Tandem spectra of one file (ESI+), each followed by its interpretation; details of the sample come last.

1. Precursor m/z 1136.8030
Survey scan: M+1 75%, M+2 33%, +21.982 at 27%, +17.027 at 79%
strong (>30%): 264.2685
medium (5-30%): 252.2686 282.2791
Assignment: Likely formula C60H113NO18 ([M+H]+, ion C60H114NO18+). Class: Sphingolipids. Eluted at 1509 s. Energy setting: 30.
Possible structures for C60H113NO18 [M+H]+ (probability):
- CCCCCCCCCCCCCC=CC(O)C(COC1OC(CO)C(OC2OC(CO)C(OC3OC(CO)C(O)C(O)C3O)C(O)C2O)C(O)C1O)NC(=O)CCCCCCCCCCCCCCCCCCCCCCC (22%)
- CCCCCCCCCCCCCC=CC(O)C(COC1OC(CO)C(O)C(OC2OC(CO)C(O)C(O)C2O)C1OC1OC(CO)C(O)C(O)C1O)NC(=O)CCCCCCCCCCCCCCCCCCCCCCC (11%)
- CCCCCCCCCCCCCC=CC(O)C(COC1OC(COC2OC(CO)C(OC3OC(CO)C(O)C(O)C3O)C(O)C2O)C(O)C(O)C1O)NC(=O)CCCCCCCCCCCCCCCCCCCCCCC (9%)
- iGb3Cer d18:1/24:0, CCCCCCCCCCCCCC=CC(O)C(COC1OC(CO)C(OC2OC(CO)C(O)C(OC3OC(CO)C(O)C(O)C3O)C2O)C(O)C1O)NC(=O)CCCCCCCCCCCCCCCCCCCCCCC (8%)
- other (50%)
Annotated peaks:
- 252.2686: C17H34N+
- 264.2685: C18H34N+
- 282.2791: C18H36NO+

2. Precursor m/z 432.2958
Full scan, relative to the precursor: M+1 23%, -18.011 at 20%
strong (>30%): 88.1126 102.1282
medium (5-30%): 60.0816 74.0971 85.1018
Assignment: Best ion formula, uncertain: C22H42NO7+. Eluted at 1509 s. Energy setting: 30.
Annotated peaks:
- 85.1018: C6H13+

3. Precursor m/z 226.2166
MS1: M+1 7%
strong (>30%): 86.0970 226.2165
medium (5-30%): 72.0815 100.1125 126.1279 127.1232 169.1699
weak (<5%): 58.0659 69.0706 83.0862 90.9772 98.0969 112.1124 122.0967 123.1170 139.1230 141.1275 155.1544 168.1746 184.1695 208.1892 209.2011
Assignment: Likely formula C14H27NO ([M+H]+, ion C14H28NO+). Eluted at 1509 s. Energy setting: 30.
Annotated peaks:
- 58.0659: C3H8N+
- 69.0706: C5H9+
- 72.0815: C4H10N+
- 83.0862: C6H11+
- 86.0970: C5H12N+
- 98.0969: C6H12N+
- 100.1125: C6H14N+
- 112.1124: C7H14N+
- 122.0967: C8H12N+
- 123.1170: C9H15+
- 126.1279: C8H16N+
- 141.1275: C9H17O+ loss of C5H11N
- 168.1746: C11H22N+ loss of C3H6O
- 184.1695: C11H22NO+ loss of C3H6
- 226.2165: C14H28NO+ (precursor)

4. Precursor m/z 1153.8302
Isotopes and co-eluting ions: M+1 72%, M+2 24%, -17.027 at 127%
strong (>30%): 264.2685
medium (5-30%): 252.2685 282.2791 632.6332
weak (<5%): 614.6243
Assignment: Likely formula C60H113NO18 ([M+NH4]+, ion C60H117N2O18+). Class: Sphingolipids. Eluted at 1509 s. Energy setting: 30.
Possible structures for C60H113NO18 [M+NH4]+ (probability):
- CCCCCCCCCCCCCC=CC(O)C(COC1OC(CO)C(O)C(OC2OC(CO)C(O)C(O)C2O)C1OC1OC(CO)C(O)C(O)C1O)NC(=O)CCCCCCCCCCCCCCCCCCCCCCC (30%)
- CCCCCCCCCCCCCC=CC(O)C(COC1OC(CO)C(OC2OC(CO)C(OC3OC(CO)C(O)C(O)C3O)C(O)C2O)C(O)C1O)NC(=O)CCCCCCCCCCCCCCCCCCCCCCC (15%)
- iGb3Cer d18:1/24:0, CCCCCCCCCCCCCC=CC(O)C(COC1OC(CO)C(OC2OC(CO)C(O)C(OC3OC(CO)C(O)C(O)C3O)C2O)C(O)C1O)NC(=O)CCCCCCCCCCCCCCCCCCCCCCC (12%)
- CCCCCCCCCCCCCC=CC(O)C(COC1OC(COC2OC(CO)C(OC3OC(CO)C(O)C(O)C3O)C(O)C2O)C(O)C(O)C1O)NC(=O)CCCCCCCCCCCCCCCCCCCCCCC (7%)
- other (36%)
Annotated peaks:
- 252.2685: C17H34N+
- 264.2685: C18H34N+
- 282.2791: C18H36NO+

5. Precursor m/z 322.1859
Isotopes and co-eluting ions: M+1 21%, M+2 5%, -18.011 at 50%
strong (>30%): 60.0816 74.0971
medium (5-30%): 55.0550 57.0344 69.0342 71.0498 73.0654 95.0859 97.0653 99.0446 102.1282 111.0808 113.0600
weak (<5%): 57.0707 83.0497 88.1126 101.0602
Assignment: Best ion formula, uncertain: C14H28NO7+. Eluted at 1509 s. Energy setting: 30.
Annotated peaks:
- 55.0550: C4H7+
- 57.0344: C3H5O+
- 69.0342: C4H5O+
- 71.0498: C4H7O+
- 73.0654: C4H9O+
- 95.0859: C7H11+
- 97.0653: C6H9O+
- 99.0446: C5H7O2+
- 111.0808: C7H11O+
- 113.0600: C6H9O2+

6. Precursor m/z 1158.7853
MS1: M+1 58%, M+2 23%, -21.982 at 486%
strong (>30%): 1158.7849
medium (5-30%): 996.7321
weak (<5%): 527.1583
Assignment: Likely formula C60H113NO18 ([M+Na]+, ion C60H113NNaO18+). Class: Sphingolipids. Eluted at 1512 s. Energy setting: 30.
Possible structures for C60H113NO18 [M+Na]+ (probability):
- CCCCCCCCCCCCCC=CC(O)C(COC1OC(CO)C(O)C(OC2OC(CO)C(O)C(O)C2O)C1OC1OC(CO)C(O)C(O)C1O)NC(=O)CCCCCCCCCCCCCCCCCCCCCCC (12%)
- CCCCCCCCCCCCCC=CC(O)C(COC1OC(CO)C(OC2OC(CO)C(OC3OC(CO)C(O)C(O)C3O)C(O)C2O)C(O)C1O)NC(=O)CCCCCCCCCCCCCCCCCCCCCCC (5%)
- CCCCCCCCCCCCCC=CC(O)C(COC1OC(COC2OC(CO)C(OC3OC(CO)C(O)C(O)C3O)C(O)C2O)C(O)C(O)C1O)NC(=O)CCCCCCCCCCCCCCCCCCCCCCC (4%)
- iGb3Cer d18:0/24:1, CCCCCCCCC=CCCCCCCCCCCCCCC(=O)NC(COC1OC(CO)C(OC2OC(CO)C(O)C(OC3OC(CO)C(O)C(O)C3O)C2O)C(O)C1O)C(O)CCCCCCCCCCCCCCC (4%)
- other (75%)
Annotated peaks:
- 996.7321: C54H103NNaO13+
- 1158.7849: C60H113NNaO18+ (precursor)

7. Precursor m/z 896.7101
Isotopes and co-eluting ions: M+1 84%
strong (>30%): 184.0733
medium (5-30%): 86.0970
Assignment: Probably PC 44:3, C52H98NO8P, as [M+H]+. Eluted at 1515 s. Energy setting: 30.
Annotated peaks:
- 86.0970: C5H12N+
- 184.0733: C5H15NO4P+

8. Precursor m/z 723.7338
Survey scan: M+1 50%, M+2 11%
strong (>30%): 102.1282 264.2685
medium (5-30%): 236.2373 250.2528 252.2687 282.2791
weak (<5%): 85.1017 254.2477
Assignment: Likely formula C46H91NO3 ([M+NH4]+, ion C46H95N2O3+). Eluted at 1515 s. Energy setting: 30.
Annotated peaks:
- 102.1282: C6H16N+
- 236.2373: C16H30N+
- 250.2528: C17H32N+
- 252.2687: C17H34N+
- 264.2685: C18H34N+
- 282.2791: C18H36NO+

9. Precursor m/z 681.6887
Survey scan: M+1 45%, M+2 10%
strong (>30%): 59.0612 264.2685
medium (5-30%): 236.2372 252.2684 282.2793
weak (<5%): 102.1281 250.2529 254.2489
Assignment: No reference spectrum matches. Tentative formulas, best first: C43H89N2O3+ (score 0.55, explains 90%). If right, neutral C43H88N2O3, [M+H]+. Assuming C43H89N2O3+: fragments: 282.2793 C18H36NO+, 264.2685 C18H34N+, 252.2684 C17H34N+, 236.2372 C16H30N+, 59.0612 C2H7N2+. Eluted at 1515 s. Energy setting: 30.

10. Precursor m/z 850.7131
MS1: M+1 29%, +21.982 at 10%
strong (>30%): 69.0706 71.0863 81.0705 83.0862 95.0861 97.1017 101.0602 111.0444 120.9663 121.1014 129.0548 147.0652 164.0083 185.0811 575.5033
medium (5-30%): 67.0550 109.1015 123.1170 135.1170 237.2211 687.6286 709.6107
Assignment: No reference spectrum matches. No confident formula. Small ions: 135.1170 C10H15+, 129.0548 C6H9O3+, 123.1170 C9H15+, 121.1014 C9H13+, 111.0444 C6H7O2+, 109.1015 C8H13+, 101.0602 C5H9O2+, 97.1017 C7H13+, 95.0861 C7H11+, 83.0862 C6H11+, 81.0705 C6H9+, 71.0863 C5H11+, 69.0706 C5H9+, 67.0550 C5H7+. Eluted at 1515 s. Energy setting: 30.

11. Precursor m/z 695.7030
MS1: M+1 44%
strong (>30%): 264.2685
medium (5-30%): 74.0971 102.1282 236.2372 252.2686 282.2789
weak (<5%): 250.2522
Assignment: Probably Cer 44:1;O2, C44H87NO3, as [M+NH4]+. Eluted at 1516 s. Energy setting: 30.
Annotated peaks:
- 74.0971: C4H12N+
- 102.1282: C6H16N+
- 236.2372: C16H30N+
- 250.2522: C17H32N+
- 252.2686: C17H34N+
- 264.2685: C18H34N+
- 282.2789: C18H36NO+

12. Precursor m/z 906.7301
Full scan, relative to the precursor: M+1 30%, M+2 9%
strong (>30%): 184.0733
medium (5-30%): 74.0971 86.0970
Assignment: Likely formula C54H100NO7P ([M+H]+, ion C54H101NO7P+). Eluted at 1516 s. Energy setting: 30.
Annotated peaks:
- 74.0971: C4H12N+
- 86.0970: C5H12N+
- 184.0733: C5H15NO4P+

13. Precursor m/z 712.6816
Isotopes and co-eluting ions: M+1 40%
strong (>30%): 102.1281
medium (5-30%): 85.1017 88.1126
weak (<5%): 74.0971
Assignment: Best ion formula, uncertain: C44H90NO5+. Eluted at 1516 s. Energy setting: 30.
Annotated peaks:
- 85.1017: C6H13+

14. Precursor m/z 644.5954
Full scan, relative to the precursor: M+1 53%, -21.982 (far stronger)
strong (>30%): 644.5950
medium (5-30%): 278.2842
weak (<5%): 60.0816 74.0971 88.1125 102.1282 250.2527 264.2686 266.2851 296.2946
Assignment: Probably Cer 40:1;O2, C40H79NO3, as [M+Na]+. Another ion of the same compound would help confirm this. Eluted at 1519 s. Energy setting: 30.
Annotated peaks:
- 60.0816: C3H10N+
- 74.0971: C4H12N+
- 88.1125: C5H14N+
- 102.1282: C6H16N+
- 250.2527: C17H32N+
- 264.2686: C18H34N+
- 266.2851: C18H36N+
- 278.2842: C19H36N+
- 296.2946: C19H38NO+
- 644.5950: C40H79NNaO3+ (precursor)

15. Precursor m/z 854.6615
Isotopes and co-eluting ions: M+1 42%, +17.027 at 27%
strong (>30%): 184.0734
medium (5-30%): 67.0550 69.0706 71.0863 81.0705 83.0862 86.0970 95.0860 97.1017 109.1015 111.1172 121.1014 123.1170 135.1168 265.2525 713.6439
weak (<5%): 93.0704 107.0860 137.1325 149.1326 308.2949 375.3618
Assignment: Best ion formula, uncertain: C49H93NO8P+. Class: Glycerophospholipids. Eluted at 1519 s. Energy setting: 30.
Annotated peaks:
- 67.0550: C5H7+
- 69.0706: C5H9+
- 71.0863: C5H11+
- 81.0705: C6H9+
- 83.0862: C6H11+
- 86.0970: C5H12N+
- 95.0860: C7H11+
- 97.1017: C7H13+
- 107.0860: C8H11+
- 109.1015: C8H13+
- 111.1172: C8H15+
- 121.1014: C9H13+
- 123.1170: C9H15+
- 135.1168: C10H15+
- 137.1325: C10H17+
- 149.1326: C11H17+
- 184.0734: C5H15NO4P+
- 265.2525: C18H33O+
- 375.3618: C26H47O+
- 713.6439: C47H85O4+

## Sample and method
Species: Homo sapiens
Acquired on: Thermo Q Exactive Orbitrap
Strain: MiaPaCa-2
Material: pancreatic cancer cells
Extract: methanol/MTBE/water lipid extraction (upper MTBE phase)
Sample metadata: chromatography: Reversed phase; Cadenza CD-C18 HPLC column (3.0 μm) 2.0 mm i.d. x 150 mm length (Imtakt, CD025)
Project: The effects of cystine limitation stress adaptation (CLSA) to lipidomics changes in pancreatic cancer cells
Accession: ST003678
